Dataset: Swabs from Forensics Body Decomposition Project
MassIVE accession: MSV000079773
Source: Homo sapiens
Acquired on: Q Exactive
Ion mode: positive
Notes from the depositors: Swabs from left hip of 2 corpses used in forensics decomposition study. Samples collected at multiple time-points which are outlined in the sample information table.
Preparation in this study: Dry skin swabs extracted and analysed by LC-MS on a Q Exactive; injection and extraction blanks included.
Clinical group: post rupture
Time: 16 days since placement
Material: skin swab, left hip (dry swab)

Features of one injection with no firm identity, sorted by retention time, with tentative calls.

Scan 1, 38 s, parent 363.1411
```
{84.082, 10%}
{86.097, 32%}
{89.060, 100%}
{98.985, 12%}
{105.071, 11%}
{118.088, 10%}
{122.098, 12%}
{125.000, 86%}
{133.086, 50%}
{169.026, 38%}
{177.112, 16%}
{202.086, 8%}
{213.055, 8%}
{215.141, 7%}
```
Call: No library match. No formula scored well. Fragments with one fitting formula: 89.060 C4H9O2+, 86.097 C5H12N+. Often a marker: 89.060 (polyethylene glycol unit), 86.097 (leucine or isoleucine immonium); isomers are possible.

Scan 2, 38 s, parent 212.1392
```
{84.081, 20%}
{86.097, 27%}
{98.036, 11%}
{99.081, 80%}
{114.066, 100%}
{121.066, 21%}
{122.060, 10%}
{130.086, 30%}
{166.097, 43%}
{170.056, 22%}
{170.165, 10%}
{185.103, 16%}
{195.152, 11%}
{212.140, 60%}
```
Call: Ion formula probably C10H18N3O2+. The call may need more than this one scan. (p = 0.76).
Fragment ions: 212.140: precursor | 166.097: C8H12N3O+ (C2H6O lost) | 130.086: C6H12NO2+ (C4H6N2 lost) | 122.060: C7H8NO+ (C3H10N2O lost) | 114.066: C4H8N3O+ (C6H10O lost) | 99.081: C6H11O+ | 86.097: C5H12N+ | 84.081: C5H10N+

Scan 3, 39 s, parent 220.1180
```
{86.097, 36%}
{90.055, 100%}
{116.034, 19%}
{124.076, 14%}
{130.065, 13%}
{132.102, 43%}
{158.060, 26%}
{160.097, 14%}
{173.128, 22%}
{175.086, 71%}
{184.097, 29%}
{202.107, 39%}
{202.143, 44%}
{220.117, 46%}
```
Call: [M+H]+ of C9H17NO5, probably pantothenic acid, CC(C)(CO)C(O)C(=O)NCCC(=O)O. (p = 0.90).
Fragment ions: 220.117: precursor | 202.107: C9H16NO4+ (H2O lost) | 184.097: C9H14NO3+ (2 H2O lost) | 160.097: C7H14NO3+ (*CNC(=O)C(O)C(C)(C)CO) | 132.102: C6H14NO2+ (C3H4O3 lost) | 130.065: C9H8N+ (H10O5 lost) | 124.076: C7H10NO+ (C2H8O4 lost) | 116.034: C4H6NO3+ (*C(=O)NCCC(=O)O) | 90.055: C3H8NO2+ | 86.097: C5H12N+
Candidates for C9H17NO5 [M+H]+, with the chance of each: 0.90 pantothenic acid, CC(C)(CO)C(O)C(=O)NCCC(=O)O | 0.10 none of these

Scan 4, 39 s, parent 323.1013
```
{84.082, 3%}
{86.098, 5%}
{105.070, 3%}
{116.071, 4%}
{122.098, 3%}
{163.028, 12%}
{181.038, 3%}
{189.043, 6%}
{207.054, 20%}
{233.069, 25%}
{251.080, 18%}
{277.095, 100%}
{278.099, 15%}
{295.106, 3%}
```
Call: Reads as metal adduct ion. (p = 0.51)

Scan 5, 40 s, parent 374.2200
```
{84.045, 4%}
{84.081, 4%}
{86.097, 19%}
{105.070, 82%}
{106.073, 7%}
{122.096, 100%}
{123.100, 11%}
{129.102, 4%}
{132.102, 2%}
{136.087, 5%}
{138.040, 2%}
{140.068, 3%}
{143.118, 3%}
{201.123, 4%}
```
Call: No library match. No formula scored well. Fragments with one fitting formula: 136.087 C7H10N3+, 122.096 C8H12N+, 105.070 C8H9+, 86.097 C5H12N+. Often a marker: 86.097 (leucine or isoleucine immonium); isomers are possible.

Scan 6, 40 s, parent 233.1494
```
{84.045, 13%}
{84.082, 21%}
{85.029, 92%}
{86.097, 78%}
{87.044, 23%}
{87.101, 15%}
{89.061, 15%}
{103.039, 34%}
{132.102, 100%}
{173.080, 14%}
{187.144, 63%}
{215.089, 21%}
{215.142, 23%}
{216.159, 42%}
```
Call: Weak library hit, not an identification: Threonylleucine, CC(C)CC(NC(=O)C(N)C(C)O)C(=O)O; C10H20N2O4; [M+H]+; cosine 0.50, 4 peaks. Tentative formulas, best first: C10H21N2O4+ (score 0.94, explains 57%). Top candidate: [M+H]+ of C10H20N2O4. If C10H21N2O4+: main product ions: 187.144 C9H19N2O2+, 173.080 C8H13O4+, 132.102 C6H14NO2+, 103.039 C4H7O3+, 87.044 C4H7O2+, 86.097 C5H12N+, 85.029 C4H5O2+, 84.045 C4H6NO+. Precursor loses CH2O2 to 187.144.

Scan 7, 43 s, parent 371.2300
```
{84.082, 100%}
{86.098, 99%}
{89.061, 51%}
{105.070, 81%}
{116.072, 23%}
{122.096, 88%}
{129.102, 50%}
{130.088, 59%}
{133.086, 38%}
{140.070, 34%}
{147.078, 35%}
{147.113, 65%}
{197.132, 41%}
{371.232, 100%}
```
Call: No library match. No formula scored well. Fragments with one fitting formula: 147.113 C6H15N2O2+, 122.096 C8H12N+, 105.070 C8H9+.

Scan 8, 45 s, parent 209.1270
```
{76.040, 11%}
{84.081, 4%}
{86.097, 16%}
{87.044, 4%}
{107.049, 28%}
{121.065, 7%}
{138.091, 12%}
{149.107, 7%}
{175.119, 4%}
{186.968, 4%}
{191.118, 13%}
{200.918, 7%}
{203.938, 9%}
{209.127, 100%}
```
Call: [M+Na]+ of C9H18N2O2, probably N-(5-acetamidopentyl)acetamide, CC(=O)NCCCCCNC(C)=O. This ion alone may not settle the call. (p = 0.82).
Fragment ions: 209.127: precursor | 149.107: C9H13N2+ (H5NaO2 lost) | 138.091: C8H12NO+ (CH6NNaO lost) | 121.065: C8H9O+ (CH9N2NaO lost) | 107.049: C7H7O+ | 87.044: C4H7O2+ | 86.097: C5H12N+ | 84.081: C5H10N+ | 76.040: C2H6NO2+

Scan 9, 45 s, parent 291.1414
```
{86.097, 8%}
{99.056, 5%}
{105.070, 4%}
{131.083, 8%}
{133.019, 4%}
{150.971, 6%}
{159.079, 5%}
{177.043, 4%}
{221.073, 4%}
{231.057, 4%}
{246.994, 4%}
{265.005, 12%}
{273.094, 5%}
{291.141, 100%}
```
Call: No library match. No formula scored well. Fragments with one fitting formula: 105.070 C8H9+, 99.056 C4H7N2O+, 86.097 C5H12N+. Often a marker: 86.097 (leucine or isoleucine immonium); isomers are possible.

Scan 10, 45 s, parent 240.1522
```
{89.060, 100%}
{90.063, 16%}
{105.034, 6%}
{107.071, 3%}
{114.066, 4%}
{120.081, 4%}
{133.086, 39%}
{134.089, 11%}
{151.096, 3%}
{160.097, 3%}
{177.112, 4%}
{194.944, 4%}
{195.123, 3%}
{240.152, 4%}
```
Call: [M+H]+ of C10H22O6, probably pentaethylene glycol, OCCOCCOCCOCCOCCO. Class: Organooxygen compounds. The selected precursor is its M+1 isotope peak. (p = 0.83)

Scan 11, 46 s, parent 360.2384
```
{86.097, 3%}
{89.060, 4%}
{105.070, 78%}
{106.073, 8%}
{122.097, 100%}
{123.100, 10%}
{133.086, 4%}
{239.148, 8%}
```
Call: Ion formula probably C18H34NO6+. (p = 0.78).
Fragment ions: 239.148: C10H23O6+ | 105.070: C8H9+ | 89.060: C4H9O2+

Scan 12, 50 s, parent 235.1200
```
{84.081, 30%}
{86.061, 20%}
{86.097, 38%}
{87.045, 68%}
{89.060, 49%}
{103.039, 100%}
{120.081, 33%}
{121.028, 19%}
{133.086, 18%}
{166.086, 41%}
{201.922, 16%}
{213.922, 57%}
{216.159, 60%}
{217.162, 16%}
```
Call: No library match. No formula scored well. Fragments with one fitting formula: 120.081 C8H10N+, 89.060 C4H9O2+, 87.045 C4H7O2+, 86.097 C5H12N+, 86.061 C4H8NO+, 84.081 C5H10N+. Often a marker: 120.081 (phenylalanine immonium), 89.060 (polyethylene glycol unit), 86.097 (leucine or isoleucine immonium); isomers are possible.

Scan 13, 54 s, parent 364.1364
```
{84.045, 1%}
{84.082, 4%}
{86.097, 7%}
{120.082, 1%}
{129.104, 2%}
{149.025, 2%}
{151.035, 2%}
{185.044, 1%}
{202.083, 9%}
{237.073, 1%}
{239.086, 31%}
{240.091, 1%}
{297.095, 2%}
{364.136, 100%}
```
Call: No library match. No formula scored well. Precursor loses C6H10O5 to 202.083. Fragments with one fitting formula: 86.097 C5H12N+. Often a marker: 86.097 (leucine or isoleucine immonium); isomers are possible.

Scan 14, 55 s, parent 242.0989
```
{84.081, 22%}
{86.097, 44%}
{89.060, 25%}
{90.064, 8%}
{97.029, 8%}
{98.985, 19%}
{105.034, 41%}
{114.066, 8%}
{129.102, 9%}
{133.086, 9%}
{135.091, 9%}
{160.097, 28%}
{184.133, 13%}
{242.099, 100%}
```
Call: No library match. No formula scored well. Fragments with one fitting formula: 89.060 C4H9O2+, 86.097 C5H12N+, 84.081 C5H10N+. Often a marker: 89.060 (polyethylene glycol unit), 86.097 (leucine or isoleucine immonium), 84.081 (lysine or pipecolate immonium); isomers are possible.

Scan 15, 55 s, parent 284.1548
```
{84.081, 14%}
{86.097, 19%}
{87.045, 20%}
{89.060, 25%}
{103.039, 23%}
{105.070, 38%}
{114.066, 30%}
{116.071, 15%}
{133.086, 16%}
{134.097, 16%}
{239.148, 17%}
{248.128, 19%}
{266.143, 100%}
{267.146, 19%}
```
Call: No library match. No formula scored well. Fragments with one fitting formula: 89.060 C4H9O2+, 86.097 C5H12N+, 84.081 C5H10N+. Often a marker: 89.060 (polyethylene glycol unit), 86.097 (leucine or isoleucine immonium); isomers are possible.

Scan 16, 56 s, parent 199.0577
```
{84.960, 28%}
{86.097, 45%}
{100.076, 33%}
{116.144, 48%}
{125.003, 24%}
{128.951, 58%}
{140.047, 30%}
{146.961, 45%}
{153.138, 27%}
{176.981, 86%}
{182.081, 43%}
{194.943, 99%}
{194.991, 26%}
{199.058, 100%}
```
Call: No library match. No formula scored well.

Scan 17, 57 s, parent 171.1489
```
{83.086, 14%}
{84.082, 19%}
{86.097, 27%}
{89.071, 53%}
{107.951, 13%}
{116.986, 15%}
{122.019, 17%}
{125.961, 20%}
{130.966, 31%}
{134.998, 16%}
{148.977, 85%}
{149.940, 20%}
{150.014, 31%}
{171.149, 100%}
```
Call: Ion formula probably C9H19N2O+. Some main peaks are unassigned, so the spectrum may be mixed.

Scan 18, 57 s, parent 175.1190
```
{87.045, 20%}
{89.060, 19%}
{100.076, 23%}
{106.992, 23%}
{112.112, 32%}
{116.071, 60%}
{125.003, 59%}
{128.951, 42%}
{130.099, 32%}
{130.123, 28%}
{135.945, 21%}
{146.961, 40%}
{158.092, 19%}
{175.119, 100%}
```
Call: Ion C6H15N4O2+, likely [M+H]+ of C6H14N4O2; structure open. Some main peaks are unassigned, so the spectrum may be mixed.

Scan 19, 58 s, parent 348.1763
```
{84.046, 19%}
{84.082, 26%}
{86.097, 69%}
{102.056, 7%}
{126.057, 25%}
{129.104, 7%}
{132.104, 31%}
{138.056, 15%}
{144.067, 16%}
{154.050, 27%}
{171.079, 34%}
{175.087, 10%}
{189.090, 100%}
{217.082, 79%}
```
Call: [M+H]+ of C14H25N3O7; a weak lead is Ser-Glu-Ile, CCC(C)C(NC(=O)C(CCC(=O)O)NC(=O)C(N)CO)C(=O)O or something close to it. (p = 0.51).
Fragment ions: 217.082: C8H13N2O5+ | 189.090: C10H11N3O+• | 175.087: C10H11N2O+ | 171.079: C10H9N3+• | 154.050: C7H8NO3+ | 86.097: C5H12N+ | 84.082: C5H10N+
Candidates for C14H25N3O7 [M+H]+, with the chance of each: 0.24 Ser-Glu-Leu, CC(C)CC(NC(=O)C(CCC(=O)O)NC(=O)C(N)CO)C(=O)O | 0.07 Ser-Glu-Ile, CCC(C)C(NC(=O)C(CCC(=O)O)NC(=O)C(N)CO)C(=O)O | 0.69 none of these

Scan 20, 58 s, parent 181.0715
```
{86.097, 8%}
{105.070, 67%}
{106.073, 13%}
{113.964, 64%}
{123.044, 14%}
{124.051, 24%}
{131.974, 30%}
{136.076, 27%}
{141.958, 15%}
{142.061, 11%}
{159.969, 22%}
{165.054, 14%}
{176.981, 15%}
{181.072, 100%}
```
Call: Ion formula probably C7H9N4O2+. The call may need more than this one scan. Some main peaks are unassigned, so the spectrum may be mixed.

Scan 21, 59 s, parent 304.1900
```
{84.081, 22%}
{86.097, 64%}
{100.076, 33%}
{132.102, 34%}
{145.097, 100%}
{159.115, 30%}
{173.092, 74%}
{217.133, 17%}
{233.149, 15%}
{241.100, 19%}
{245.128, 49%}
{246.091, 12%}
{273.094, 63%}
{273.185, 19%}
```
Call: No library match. No formula scored well. Fragments with one fitting formula: 100.076 C5H10NO+, 86.097 C5H12N+, 84.081 C5H10N+. Often a marker: 86.097 (leucine or isoleucine immonium), 84.081 (lysine or pipecolate immonium); isomers are possible.

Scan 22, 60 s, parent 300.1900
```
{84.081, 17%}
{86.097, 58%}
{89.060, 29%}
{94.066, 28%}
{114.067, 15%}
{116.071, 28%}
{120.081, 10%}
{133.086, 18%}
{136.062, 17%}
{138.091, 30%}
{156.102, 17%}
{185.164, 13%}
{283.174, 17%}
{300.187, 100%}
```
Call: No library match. No formula scored well. Fragments with one fitting formula: 120.081 C8H10N+, 116.071 C5H10NO2+, 94.066 C6H8N+, 89.060 C4H9O2+, 86.097 C5H12N+, 84.081 C5H10N+. Often a marker: 120.081 (phenylalanine immonium), 89.060 (polyethylene glycol unit), 86.097 (leucine or isoleucine immonium); isomers are possible.

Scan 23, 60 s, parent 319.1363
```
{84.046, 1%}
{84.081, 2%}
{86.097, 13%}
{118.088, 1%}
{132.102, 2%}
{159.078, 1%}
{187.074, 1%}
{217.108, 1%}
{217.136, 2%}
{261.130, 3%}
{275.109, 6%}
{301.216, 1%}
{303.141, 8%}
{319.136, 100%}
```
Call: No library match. No formula scored well. Fragments with one fitting formula: 86.097 C5H12N+, 84.081 C5H10N+. Often a marker: 86.097 (leucine or isoleucine immonium); isomers are possible.

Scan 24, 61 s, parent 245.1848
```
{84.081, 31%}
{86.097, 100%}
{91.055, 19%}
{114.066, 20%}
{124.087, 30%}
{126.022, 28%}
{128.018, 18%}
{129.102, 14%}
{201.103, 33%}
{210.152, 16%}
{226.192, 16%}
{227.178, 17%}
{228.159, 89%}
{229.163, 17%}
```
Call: Ion C12H25N2O3+, likely [M+H]+ of C12H24N2O3; structure open. (p = 0.79).
Fragment ions: 228.159: C12H22NO3+ (NH3 lost) | 129.102: C6H13N2O+ | 91.055: C7H7+ | 86.097: C5H12N+ | 84.081: C5H10N+
Candidates for C12H24N2O3 [M+H]+, with the chance of each: 0.11 NCCCCCNC(=O)CCCCCC(=O)O (in silico) | 0.89 none of these

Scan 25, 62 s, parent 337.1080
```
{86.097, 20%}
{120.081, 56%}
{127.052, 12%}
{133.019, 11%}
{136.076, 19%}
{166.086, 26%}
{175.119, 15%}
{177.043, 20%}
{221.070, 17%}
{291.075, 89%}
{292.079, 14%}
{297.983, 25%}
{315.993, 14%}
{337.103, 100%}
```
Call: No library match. No formula scored well. Fragments with one fitting formula: 120.081 C8H10N+, 86.097 C5H12N+. Often a marker: 120.081 (phenylalanine immonium), 86.097 (leucine or isoleucine immonium); isomers are possible.

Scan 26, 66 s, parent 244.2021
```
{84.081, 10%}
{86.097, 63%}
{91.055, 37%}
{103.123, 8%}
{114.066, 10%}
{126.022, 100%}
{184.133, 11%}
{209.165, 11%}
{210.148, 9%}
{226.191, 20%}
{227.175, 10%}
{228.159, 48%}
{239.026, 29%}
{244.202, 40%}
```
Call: Ion formula probably C12H26N3O2+.

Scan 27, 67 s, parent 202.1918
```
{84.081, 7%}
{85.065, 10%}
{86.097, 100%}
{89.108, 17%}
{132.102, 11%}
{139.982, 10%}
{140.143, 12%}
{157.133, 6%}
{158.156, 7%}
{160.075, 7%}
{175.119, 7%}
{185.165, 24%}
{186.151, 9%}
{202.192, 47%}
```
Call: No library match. Tentative formulas, best first: C10H24N3O+ (score 0.88, explains 59%). Top candidate: [M+H]+ of C10H23N3O. If C10H24N3O+: main product ions: 185.165 C10H21N2O+, 157.133 C8H17N2O+, 140.143 C9H18N+, 89.108 C4H13N2+, 86.097 C5H12N+, 85.065 C5H9O+, 84.081 C5H10N+.

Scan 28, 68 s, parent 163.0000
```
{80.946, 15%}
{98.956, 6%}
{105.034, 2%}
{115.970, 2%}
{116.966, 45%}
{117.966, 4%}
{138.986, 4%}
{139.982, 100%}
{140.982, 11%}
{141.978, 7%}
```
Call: Reads as inorganic or metal-containing ion. (p = 0.80)

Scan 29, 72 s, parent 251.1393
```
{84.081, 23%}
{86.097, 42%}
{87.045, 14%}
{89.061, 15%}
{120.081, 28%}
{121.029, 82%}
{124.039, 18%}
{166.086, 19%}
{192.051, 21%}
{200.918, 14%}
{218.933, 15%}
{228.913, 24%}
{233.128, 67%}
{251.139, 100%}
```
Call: Ion formula probably C13H19N2O3+. (p = 0.78).
Fragment ions: 251.139: precursor | 233.128: C13H17N2O2+ (H2O lost) | 166.086: C9H12NO2+ (C4H7NO lost) | 124.039: C6H6NO2+ | 121.029: C7H5O2+ | 120.081: C8H10N+ | 86.097: C5H12N+ | 84.081: C5H10N+
